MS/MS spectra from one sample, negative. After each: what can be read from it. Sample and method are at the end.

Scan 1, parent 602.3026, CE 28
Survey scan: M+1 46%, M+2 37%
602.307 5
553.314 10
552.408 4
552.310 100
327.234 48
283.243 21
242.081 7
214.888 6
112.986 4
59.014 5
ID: A weak lead: LPC 22:6, C30H50NO7P, [M+Cl]-. Confidence 0.55. Retention 3.9 min.
Annotated peaks: 59.014 = C2H3O2-; 283.243 = C21H31-; 327.234 = C22H31O2-; 602.307 = C30H50ClNO7P- (precursor)

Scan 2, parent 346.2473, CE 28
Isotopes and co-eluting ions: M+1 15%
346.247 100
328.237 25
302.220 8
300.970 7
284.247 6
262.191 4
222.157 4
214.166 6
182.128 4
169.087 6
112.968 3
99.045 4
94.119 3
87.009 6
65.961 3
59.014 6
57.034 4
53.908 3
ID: Mass differences fit H2O to 328.237. Low-mass fragments fit 99.045 C5H7O2-, 87.009 C3H3O3-, 59.014 C2H3O2-, 57.034 C3H5O-. No formula scored well. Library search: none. Retention 4.0 min.

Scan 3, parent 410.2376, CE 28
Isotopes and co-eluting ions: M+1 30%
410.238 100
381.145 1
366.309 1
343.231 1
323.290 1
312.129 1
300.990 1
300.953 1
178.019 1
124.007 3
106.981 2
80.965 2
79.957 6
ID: A weak lead: FA 20:4 amide of taurine, C22H37NO4S, [M-H]-. Confidence 0.63. Retention 4.0 min.
Annotated peaks: 80.965 = HO3S-; 106.981 = C2H3O3S-; 124.007 = C2H6NO3S-; 178.019 = C5H8NO4S-; 312.129 = C15H22NO4S- (C7H14 lost); 343.231 = C19H35O3S- (C3HNO lost); 410.238 = C22H36NO4S- (precursor)

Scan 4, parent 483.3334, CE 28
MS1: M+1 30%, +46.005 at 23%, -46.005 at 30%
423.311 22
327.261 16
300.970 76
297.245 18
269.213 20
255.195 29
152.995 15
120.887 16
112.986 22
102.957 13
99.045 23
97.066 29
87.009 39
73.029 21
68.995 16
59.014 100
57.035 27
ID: Tentative composition C27H47O7-. A better scan would help confirm this. Confidence 0.74. Retention 4.0 min.
Annotated peaks: 57.035 = C3H5O-; 59.014 = C2H3O2-; 73.029 = C3H5O2-; 87.009 = C3H3O3-; 97.066 = C6H9O-; 99.045 = C5H7O2-; 269.213 = C16H29O3-; 297.245 = C18H33O3- (C9H14O4 lost); 423.311 = C25H43O5- (C2H4O2 lost)

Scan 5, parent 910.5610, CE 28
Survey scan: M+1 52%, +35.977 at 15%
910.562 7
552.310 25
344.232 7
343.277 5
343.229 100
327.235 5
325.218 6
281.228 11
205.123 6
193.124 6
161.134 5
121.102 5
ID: A weak lead: PE 46:11, C51H80NO8P, [M+HCOO]-. Confidence 0.59. Retention 4.0 min.
Annotated peaks: 121.102 = C9H13-; 161.134 = C12H17-; 193.124 = C12H17O2-; 205.123 = C13H17O2-; 281.228 = C21H29-; 325.218 = C22H29O2-; 343.229 = C22H31O3-; 552.310 = C29H47NO7P-; 910.562 = C52H81NO10P- (precursor)

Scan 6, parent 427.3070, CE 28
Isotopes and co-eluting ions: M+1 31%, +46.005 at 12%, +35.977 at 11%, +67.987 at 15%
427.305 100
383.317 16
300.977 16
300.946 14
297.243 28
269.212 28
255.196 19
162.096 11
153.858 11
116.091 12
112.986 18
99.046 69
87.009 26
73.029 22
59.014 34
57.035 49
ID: Tentative composition C24H43O6-. Confidence 0.69. Retention 4.0 min.
Annotated peaks: 57.035 = C3H5O-; 59.014 = C2H3O2-; 73.029 = C3H5O2-; 87.009 = C3H3O3-; 99.046 = C5H7O2-; 255.196 = C15H27O3- (C9H16O3 lost); 269.212 = C16H29O3- (C8H14O3 lost); 297.243 = C18H33O3- (C6H10O3 lost); 383.317 = C23H43O4- (CO2 lost); 427.305 = C24H43O6- (precursor)

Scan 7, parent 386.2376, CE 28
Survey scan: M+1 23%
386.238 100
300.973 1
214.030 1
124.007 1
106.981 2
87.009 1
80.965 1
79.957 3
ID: A weak lead: FA 18:2 amide of taurine, C20H37NO4S, [M-H]-. Confidence 0.60. Retention 4.0 min.
Annotated peaks: 80.965 = HO3S-; 87.009 = C3H3O3-; 106.981 = C2H3O3S-; 124.007 = C2H6NO3S-; 214.030 = C9H10O4S-•; 386.238 = C20H36NO4S- (precursor)

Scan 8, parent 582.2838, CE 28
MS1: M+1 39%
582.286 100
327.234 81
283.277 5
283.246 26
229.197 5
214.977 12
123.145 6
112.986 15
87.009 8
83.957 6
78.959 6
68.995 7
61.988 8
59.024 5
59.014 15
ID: Low-mass fragments fit 87.009 C3H3O3-, 59.014 C2H3O2-. No formula scored well. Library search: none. Retention 4.0 min.

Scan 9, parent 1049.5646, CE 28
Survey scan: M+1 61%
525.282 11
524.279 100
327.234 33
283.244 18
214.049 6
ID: Tentative composition C54H87N2O14P2-. Some main peaks are unassigned, so the spectrum may be mixed. Retention 4.0 min.

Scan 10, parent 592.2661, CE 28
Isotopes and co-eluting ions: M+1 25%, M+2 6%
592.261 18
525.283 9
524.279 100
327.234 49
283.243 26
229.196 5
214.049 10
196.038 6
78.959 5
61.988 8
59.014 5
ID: A weak lead: LPE 22:6, C27H44NO7P, [M-H+HCOONa]-. Another ion of the same compound would help confirm this. Confidence 0.58. Retention 4.0 min.
Annotated peaks: 59.014 = C2H3O2-; 78.959 = O3P-; 229.196 = C17H25-; 283.243 = C21H31-; 327.234 = C22H31O2-; 524.279 = C27H43NO7P- (CHNaO2 lost); 592.261 = C28H44NNaO9P- (precursor)

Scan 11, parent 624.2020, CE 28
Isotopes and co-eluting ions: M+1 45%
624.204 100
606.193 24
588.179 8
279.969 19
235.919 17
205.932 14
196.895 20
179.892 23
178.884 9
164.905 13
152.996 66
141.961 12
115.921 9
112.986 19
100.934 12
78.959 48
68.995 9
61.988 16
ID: Mass differences fit H2O to 606.193, 2 H2O to 588.179. No formula scored well. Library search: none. Retention 4.1 min.

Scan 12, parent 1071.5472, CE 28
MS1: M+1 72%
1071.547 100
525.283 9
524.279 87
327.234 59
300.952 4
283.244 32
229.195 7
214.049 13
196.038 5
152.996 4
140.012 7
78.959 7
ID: Tentative composition C54H86N2NaO14P2-. Another ion of the same compound would help confirm this. Confidence 0.78. Retention 4.1 min.
Annotated peaks: 78.959 = O3P-; 1071.547 = C54H86N2NaO14P2- (precursor)

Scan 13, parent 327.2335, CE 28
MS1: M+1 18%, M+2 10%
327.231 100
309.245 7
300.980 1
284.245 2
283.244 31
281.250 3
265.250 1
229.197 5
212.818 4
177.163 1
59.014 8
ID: Mass differences fit CO2 to 283.244. Candidate ion formulas, none certain: C22H31O2- 0.79. Top candidate: [M-H]- of C22H32O2. Assuming C22H31O2-: peaks explained: 283.244 C21H31-, 229.197 C17H25-, 59.014 C2H3O2-. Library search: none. Retention 4.1 min.

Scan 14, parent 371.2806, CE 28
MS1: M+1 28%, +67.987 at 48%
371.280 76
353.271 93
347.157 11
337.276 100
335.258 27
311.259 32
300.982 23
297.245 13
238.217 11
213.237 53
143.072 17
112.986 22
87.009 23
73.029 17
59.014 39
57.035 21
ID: The ion is C21H39O5-. Confidence 0.97. Retention 4.1 min.
Annotated peaks: 57.035 = C3H5O-; 59.014 = C2H3O2-; 73.029 = C3H5O2-; 87.009 = C3H3O3-; 143.072 = C7H11O3-; 311.259 = C19H35O3- (C2H4O2 lost); 335.258 = C21H35O3- (2 H2O lost); 353.271 = C21H37O4- (H2O lost); 371.280 = C21H39O5- (precursor)

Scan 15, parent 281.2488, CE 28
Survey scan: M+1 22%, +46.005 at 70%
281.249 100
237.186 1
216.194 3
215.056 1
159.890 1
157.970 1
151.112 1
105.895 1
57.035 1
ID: Tentative composition C18H33O2-. Retention 4.1 min.

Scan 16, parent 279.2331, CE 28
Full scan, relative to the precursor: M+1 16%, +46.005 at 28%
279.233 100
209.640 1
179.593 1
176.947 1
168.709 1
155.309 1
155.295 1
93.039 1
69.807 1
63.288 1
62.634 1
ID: Tentative composition C18H31O2-. A better scan would help confirm this. Retention 4.1 min.

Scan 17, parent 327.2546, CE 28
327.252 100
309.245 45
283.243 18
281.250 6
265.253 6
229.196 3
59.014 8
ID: Mass differences fit H2O to 309.245. Low-mass fragments fit 59.014 C2H3O2-. No formula scored well. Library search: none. The spectrum may be mixed. Retention 4.2 min.

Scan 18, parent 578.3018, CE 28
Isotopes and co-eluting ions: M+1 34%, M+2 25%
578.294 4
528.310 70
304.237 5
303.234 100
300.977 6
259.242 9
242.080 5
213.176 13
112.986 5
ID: Ion C28H50ClNO7P-, likely [M+Cl]- of C28H50NO7P; structure open. Class: Glycerophospholipids. Confidence 0.78. Retention 4.2 min.
Annotated peaks: 259.242 = C19H31-; 303.234 = C20H31O2-

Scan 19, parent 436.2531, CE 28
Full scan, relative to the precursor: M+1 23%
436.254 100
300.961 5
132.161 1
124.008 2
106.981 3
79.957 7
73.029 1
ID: Ion C24H38NO4S-, likely [M-H]- of C24H39NO4S; structure open. A better scan would help confirm this. Confidence 0.74. Retention 4.2 min.
Annotated peaks: 73.029 = C3H5O2-; 106.981 = C2H3O3S-; 124.008 = C2H6NO3S-; 436.254 = C24H38NO4S- (precursor)

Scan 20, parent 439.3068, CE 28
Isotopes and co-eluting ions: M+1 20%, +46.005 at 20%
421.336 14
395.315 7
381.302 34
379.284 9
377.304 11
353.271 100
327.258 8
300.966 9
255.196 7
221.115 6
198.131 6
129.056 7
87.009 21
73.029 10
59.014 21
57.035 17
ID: Low-mass fragments fit 129.056 C6H9O3-, 87.009 C3H3O3-, 59.014 C2H3O2-, 57.035 C3H5O-. No formula scored well. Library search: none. Retention 4.2 min.

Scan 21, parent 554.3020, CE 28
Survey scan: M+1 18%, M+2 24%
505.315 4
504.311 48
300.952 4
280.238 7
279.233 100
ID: Probably LPC 18:2, C26H50NO7P, as [M+Cl]-. Confidence 0.70. Retention 4.2 min.
Annotated peaks: 279.233 = C18H31O2-

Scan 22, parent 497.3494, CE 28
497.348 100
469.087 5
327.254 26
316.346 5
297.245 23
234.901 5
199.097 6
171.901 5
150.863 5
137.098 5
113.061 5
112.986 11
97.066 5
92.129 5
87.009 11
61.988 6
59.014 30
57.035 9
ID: Tentative composition C28H49O7-. Confidence 0.51. The spectrum may be mixed. Retention 4.3 min.
Annotated peaks: 57.035 = C3H5O-; 59.014 = C2H3O2-; 87.009 = C3H3O3-; 97.066 = C6H9O-; 113.061 = C6H9O2-; 137.098 = C9H13O-; 199.097 = C10H15O4-; 297.245 = C18H33O3-; 327.254 = C19H35O4- (C9H14O3 lost); 497.348 = C28H49O7- (precursor)

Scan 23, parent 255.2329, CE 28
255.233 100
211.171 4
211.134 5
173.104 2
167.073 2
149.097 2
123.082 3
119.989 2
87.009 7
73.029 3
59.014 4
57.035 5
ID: Ion C16H31O2-, likely [M-H]- of C16H32O2; structure open. The spectrum may be mixed. Retention 4.3 min.

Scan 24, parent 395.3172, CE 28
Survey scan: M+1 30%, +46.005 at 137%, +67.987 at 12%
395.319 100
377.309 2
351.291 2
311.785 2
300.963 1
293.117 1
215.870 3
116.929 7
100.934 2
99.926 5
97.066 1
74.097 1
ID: Tentative composition C24H43O4-. A better scan would help confirm this. Retention 4.4 min.

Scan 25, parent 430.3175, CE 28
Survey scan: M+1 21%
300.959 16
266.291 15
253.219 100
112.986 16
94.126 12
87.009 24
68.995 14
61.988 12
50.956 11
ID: Tentative composition C23H44NO6-. Confidence 0.60. Retention 4.4 min.
Annotated peaks: 87.009 = C3H3O3-; 253.219 = C16H29O2- (C7H15NO4 lost)

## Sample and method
Sample origin: Mus musculus
Acquired on: Thermo Q Exactive HF hybrid Orbitrap
Preparation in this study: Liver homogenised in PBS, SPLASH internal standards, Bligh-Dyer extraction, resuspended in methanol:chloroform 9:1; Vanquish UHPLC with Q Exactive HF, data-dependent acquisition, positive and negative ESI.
Material: liver
Medium: standard chow diet
Data set: Untargeted lipidomics of WT and Cyp2c44(-/-) mice liver.
Repository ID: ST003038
